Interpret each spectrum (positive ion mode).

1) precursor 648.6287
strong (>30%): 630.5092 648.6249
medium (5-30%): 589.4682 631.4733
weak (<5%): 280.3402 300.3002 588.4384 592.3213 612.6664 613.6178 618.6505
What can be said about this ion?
Ion formula probably C42H82NO3+. A better scan would help confirm this. Much of the strong signal is not assigned to this ion. Observed at 1473 s.

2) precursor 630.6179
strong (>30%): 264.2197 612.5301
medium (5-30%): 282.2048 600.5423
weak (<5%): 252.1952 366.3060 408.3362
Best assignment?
Likely inorganic or metal-containing ion. A better scan would help confirm this. Observed at 1458 s.

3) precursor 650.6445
strong (>30%): 284.2954 [C18H38NO+] 632.6351 [C42H82NO2+ loss of H2O] 650.6454 [C42H84NO3+ precursor]
medium (5-30%): 264.2690 [C18H34N+] 266.2848 [C18H36N+] 282.2796 [C18H36NO+] 300.2902 [C18H38NO2+] 302.3059 [C18H40NO2+] 614.6246 [C42H80NO+ loss of 2 H2O]
weak (<5%): 95.0855 109.1012 265.2544 268.3002 366.3746 368.3893 [C24H50NO+]
What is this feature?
A weak lead: Cer 42:1;O2, C42H83NO3, [M+H]+. Observed at 1481 s.

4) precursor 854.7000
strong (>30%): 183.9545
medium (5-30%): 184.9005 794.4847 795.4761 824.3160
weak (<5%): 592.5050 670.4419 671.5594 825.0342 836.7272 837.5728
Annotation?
Ion formula probably C50H97NO7P+. A better scan would help confirm this. Observed at 1453 s.

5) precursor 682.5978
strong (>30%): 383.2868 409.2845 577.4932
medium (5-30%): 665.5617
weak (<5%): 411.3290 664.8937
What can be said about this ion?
Ion formula probably C41H80NO6+. A better scan would help confirm this. Much of the strong signal is not assigned to this ion. Observed at 1477 s.

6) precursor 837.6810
strong (>30%): 654.6169 778.6088 [C44H86NNaO6P+ loss of C3H9N]
medium (5-30%): 146.9821 [C2H5NaO4P+] 655.6222
weak (<5%): 614.6238 632.6356 779.6160 837.6835 [C47H95N2NaO6P+ precursor]
What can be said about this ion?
Likely the lipid SM 42:1;O2 (C47H95N2O6P, [M+Na]+). Observed at 1472 s.

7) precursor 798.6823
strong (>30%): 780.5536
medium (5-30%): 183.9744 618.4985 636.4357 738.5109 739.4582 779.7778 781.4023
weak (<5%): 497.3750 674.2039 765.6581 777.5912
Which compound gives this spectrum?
Composition C47H92NO8+; not identified further. A better scan would help confirm this. Observed at 1439 s.

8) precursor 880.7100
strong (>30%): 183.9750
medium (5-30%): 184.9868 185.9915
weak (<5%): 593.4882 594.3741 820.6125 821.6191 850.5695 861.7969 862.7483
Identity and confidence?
Ion formula probably C52H97NO7P+. What was isolated is the M+2 isotope of that ion. Observed at 1442 s.

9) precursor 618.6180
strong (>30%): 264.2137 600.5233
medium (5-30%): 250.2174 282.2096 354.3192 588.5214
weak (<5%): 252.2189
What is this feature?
Composition C41H80NO2+; not identified further. A better scan would help confirm this. Much of the strong signal is not assigned to this ion. Observed at 1486 s.

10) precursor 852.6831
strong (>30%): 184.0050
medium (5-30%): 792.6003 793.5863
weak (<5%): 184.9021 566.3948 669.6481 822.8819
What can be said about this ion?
Ion formula probably C50H95NO7P+. A better scan would help confirm this. Observed at 1443 s.

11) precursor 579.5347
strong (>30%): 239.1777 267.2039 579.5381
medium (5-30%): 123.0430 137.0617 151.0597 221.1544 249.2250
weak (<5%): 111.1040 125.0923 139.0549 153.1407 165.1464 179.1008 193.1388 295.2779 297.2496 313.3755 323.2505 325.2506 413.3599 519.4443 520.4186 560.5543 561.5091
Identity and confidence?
Composition C37H71O4+; not identified further. A better scan would help confirm this. Observed at 1445 s.

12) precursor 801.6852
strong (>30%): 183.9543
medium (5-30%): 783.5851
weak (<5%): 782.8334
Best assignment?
Ion formula probably C46H94N2O6P+. A better scan would help confirm this. Observed at 1473 s.

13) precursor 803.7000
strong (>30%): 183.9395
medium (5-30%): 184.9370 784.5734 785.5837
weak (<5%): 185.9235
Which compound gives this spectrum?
Ion formula probably C46H96N2O6P+. A better scan would help confirm this. Much of the strong signal is not assigned to this ion. Observed at 1452 s.

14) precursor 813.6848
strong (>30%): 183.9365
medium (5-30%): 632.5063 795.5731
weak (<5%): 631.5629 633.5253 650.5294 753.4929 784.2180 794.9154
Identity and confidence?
Ion formula probably C47H94N2O6P+. A better scan would help confirm this. Much of the strong signal is not assigned to this ion. Observed at 1447 s.

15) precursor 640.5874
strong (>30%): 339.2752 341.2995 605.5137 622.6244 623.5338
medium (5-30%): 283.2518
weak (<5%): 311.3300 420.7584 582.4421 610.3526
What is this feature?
Ion formula probably C39H78NO5+. Much of the strong signal is not assigned to this ion. Observed at 1451 s.

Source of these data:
Mass spectrometer: LTQ Velos ETD
Study design: Plasma lipidomics (LC-MS/MS) of people in a rare undiagnosed disease network, their relatives and a reference population without known metabolic disease. The design supports comparing patient and family samples against reference individuals, with blanks and NIST plasma QCs monitoring data quality.
Run type: pooled QC
Method: LC-MS/MS lipidomics positive mode
Title: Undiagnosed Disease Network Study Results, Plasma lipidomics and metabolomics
